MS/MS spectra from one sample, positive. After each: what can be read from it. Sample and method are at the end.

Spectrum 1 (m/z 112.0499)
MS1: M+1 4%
112.0499/100 (precursor)
95.0234/57 (C4H3N2O+ (loss of NH3))
70.0647/53
69.0443/14 (C3H5N2+ (loss of HNCO))
94.0394/8 (C4H4N3+ (loss of H2O))
52.0180/7 (C3H2N+ (loss of CH4N2O))
68.0127/4 (C3H2NO+ (loss of CH4N2))
What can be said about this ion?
[M+H]+ of C4H5N3O, probably Cytosine, N=c1ccnc(O)[nH]1. (p = 0.82). Eluted at 427 s. CE 35.
Chance of each structure for C4H5N3O [M+H]+: Cytosine, N=c1ccnc(O)[nH]1, p=0.82; none of these, p=0.18

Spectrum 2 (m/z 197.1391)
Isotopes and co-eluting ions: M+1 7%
70.0647/100 (C4H8N+)
112.0864/21 (C5H10N3+ (loss of C4H7NO))
155.0840/3
61.0398/2
128.8480/2
Which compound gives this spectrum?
C9H17N4O+; most likely C9H16N4O as [M+H]+. No structure assigned. (p = 0.77). Eluted at 428 s. CE 35.

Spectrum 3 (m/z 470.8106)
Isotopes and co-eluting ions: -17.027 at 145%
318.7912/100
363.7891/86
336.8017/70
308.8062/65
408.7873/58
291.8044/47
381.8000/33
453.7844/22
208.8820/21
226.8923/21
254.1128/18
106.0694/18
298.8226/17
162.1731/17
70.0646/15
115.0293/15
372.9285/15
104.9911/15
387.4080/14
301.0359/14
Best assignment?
Likely inorganic or metal-containing ion. (p = 0.80). Eluted at 428 s. CE 35.

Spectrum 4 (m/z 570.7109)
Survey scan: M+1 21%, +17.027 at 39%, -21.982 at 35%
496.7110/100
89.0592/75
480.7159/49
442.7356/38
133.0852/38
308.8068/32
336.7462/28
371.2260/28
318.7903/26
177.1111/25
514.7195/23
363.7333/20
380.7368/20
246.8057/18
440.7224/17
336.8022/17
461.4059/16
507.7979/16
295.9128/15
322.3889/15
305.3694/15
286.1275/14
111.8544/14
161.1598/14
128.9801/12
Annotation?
Likely inorganic or metal-containing ion. (p = 0.80). Eluted at 428 s. CE 35.

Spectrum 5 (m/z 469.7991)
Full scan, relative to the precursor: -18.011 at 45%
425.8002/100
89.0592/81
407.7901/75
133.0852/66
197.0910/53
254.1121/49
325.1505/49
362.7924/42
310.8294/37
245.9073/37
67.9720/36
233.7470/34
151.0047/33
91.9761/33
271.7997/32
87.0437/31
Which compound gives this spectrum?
Likely inorganic or metal-containing ion. A better scan would help confirm this. (p = 0.78). Eluted at 428 s. CE 35.

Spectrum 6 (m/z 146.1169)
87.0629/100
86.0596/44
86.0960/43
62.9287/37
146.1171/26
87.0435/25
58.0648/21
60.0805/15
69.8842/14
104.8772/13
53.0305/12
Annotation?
The ion is C7H16NO2+. Some main peaks are unassigned, so the spectrum may be mixed. Eluted at 428 s. CE 35.

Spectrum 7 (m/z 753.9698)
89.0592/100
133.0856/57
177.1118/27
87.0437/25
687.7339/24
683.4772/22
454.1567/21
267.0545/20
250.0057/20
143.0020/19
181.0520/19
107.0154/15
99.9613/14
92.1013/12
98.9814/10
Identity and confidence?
No confident match or formula. Eluted at 429 s. CE 35.

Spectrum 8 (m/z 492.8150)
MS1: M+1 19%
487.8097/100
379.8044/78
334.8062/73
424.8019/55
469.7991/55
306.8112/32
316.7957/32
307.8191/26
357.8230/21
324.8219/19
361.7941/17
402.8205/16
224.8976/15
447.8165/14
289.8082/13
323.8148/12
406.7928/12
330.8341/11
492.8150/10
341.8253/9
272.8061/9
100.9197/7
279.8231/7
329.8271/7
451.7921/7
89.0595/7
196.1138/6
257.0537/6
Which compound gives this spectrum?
Likely inorganic or metal-containing ion. (p = 0.80). Eluted at 429 s. CE 35.

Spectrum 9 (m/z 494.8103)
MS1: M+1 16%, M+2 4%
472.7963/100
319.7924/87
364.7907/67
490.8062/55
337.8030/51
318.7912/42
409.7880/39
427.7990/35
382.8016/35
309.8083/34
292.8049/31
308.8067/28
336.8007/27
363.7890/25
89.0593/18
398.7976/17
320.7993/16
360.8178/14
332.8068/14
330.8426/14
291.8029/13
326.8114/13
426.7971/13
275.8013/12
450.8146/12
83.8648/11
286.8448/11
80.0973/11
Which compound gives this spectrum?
Likely inorganic or metal-containing ion. (p = 0.80). Eluted at 429 s. CE 35.

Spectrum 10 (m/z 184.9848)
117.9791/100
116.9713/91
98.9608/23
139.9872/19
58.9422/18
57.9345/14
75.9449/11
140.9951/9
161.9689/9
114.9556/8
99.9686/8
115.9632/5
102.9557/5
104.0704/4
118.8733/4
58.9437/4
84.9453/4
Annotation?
Likely inorganic or metal-containing ion. (p = 0.80). Eluted at 429 s. CE 35.

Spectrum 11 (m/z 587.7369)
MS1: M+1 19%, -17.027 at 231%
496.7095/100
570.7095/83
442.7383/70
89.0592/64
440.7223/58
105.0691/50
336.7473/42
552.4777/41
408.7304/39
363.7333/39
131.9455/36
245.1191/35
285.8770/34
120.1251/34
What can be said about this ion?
Likely inorganic or metal-containing ion. (p = 0.65). Eluted at 429 s. CE 35.

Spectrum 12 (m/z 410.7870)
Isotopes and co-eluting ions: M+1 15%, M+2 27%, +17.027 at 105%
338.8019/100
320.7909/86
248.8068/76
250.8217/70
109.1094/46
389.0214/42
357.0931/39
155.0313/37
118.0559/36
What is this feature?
Likely inorganic or metal-containing ion. A better scan would help confirm this. (p = 0.78). Eluted at 429 s. CE 35.

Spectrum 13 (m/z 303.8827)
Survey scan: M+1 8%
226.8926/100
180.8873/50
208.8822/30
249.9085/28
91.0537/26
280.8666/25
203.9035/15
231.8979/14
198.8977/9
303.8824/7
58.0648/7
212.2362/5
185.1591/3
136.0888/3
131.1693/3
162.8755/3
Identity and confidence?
Likely inorganic or metal-containing ion. (p = 0.80). Eluted at 429 s. CE 35.

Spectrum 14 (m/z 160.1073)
101.0592/100 (C5H9O2+ (loss of CH5N3))
59.0488/31 (C3H7O+)
111.9945/24
160.1070/22 (precursor)
131.9186/20
Best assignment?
Best ion formula, uncertain: C6H14N3O2+. (p = 0.51). Eluted at 430 s. CE 35.
Chance of each structure for C6H13N3O2 [M+H]+: Guanidinobutyric acid methyl ester, COC(=O)CCCNC(=N)N, p=0.42; none of these, p=0.58

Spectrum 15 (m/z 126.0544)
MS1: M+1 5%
126.0544/100 (precursor)
53.0383/10 (C4H5+ (loss of C2H3NO2))
71.0124/8 (C3H3O2+ (loss of C3H5N))
84.9592/8
81.0330/7 (C5H5O+ (loss of CH3NO))
56.0491/6 (C3H6N+ (loss of C3H2O2))
80.0490/6 (C5H6N+ (loss of CH2O2))
70.0647/5 (C4H8N+ (loss of C2O2))
108.0437/4 (C6H6NO+ (loss of H2O))
56.9644/4
102.9698/4
54.0336/3 (C3H4N+ (loss of C3H4O2))
109.0281/3 (C6H5O2+ (loss of NH3))
98.0595/3 (C5H8NO+ (loss of CO))
55.0175/2 (C3H3O+ (loss of C3H5NO))
55.0540/2 (C4H7+ (loss of C2HNO2))
68.9968/2 (C3HO2+ (loss of C3H7N))
57.0333/2 (C3H5O+ (loss of C3H3NO))
62.0385/2
55.9879/2
Annotation?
C6H8NO2+; most likely C6H7NO2 as [M+H]+. No structure assigned. (p = 0.79). Eluted at 430 s. CE 35.
Chance of each structure for C6H7NO2 [M+H]+: 7-methyl-4H-1,4-oxazepin-5-one, CC1=CC(=O)NC=CO1, p=0.09; 2-methyl-4H-1,4-oxazepin-5-one, CC1=CNC(=O)C=CO1, p=0.06; Cc1occc(=O)c1N (in silico), p=0.04; 2-methyl-1,4-oxazepin-6-ol, CC1=CN=CC(O)=CO1, p=0.03; Cc1c(N)occc1=O (in silico), p=0.03; none of these, p=0.75

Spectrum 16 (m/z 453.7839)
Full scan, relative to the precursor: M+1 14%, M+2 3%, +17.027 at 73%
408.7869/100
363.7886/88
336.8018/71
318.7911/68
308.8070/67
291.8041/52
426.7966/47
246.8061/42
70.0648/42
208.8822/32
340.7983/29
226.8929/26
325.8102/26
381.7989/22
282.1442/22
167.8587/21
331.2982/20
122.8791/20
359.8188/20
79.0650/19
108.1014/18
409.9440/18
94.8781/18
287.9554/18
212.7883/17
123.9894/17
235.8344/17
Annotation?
Likely inorganic or metal-containing ion. A better scan would help confirm this. (p = 0.78). Eluted at 430 s. CE 35.

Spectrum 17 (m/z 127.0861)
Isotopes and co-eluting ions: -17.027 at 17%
85.0756/100 (C4H9N2+ (loss of C2H2O))
70.0647/67 (C4H8N+ (loss of C2H3NO))
87.9866/12
118.8781/11
81.9998/10
Best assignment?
C6H11N2O+; most likely C6H10N2O as [M+H]+. No structure assigned. (p = 0.79). Eluted at 431 s. CE 35.

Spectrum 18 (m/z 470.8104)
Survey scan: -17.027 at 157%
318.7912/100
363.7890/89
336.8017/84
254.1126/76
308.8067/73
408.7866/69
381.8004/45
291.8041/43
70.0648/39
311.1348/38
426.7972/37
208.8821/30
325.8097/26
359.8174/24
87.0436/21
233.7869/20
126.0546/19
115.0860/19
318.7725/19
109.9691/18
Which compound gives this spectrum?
Likely inorganic or metal-containing ion. (p = 0.80). Eluted at 431 s. CE 35.

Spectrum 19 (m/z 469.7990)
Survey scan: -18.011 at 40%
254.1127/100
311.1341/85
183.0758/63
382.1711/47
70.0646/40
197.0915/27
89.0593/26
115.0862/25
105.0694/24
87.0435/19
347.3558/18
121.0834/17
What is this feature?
Likely inorganic or metal-containing ion. A better scan would help confirm this. (p = 0.78). Eluted at 431 s. CE 35.

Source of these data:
Source: Homo sapiens
MS platform: Obitrap ID-X Tribrid
This injection: material: tibial bone; time: 790 days post-mortem; clinical group: deceased body donor; decomposition stage: Skeletonised; method: HILIC, positive ESI, metabolomics
Project: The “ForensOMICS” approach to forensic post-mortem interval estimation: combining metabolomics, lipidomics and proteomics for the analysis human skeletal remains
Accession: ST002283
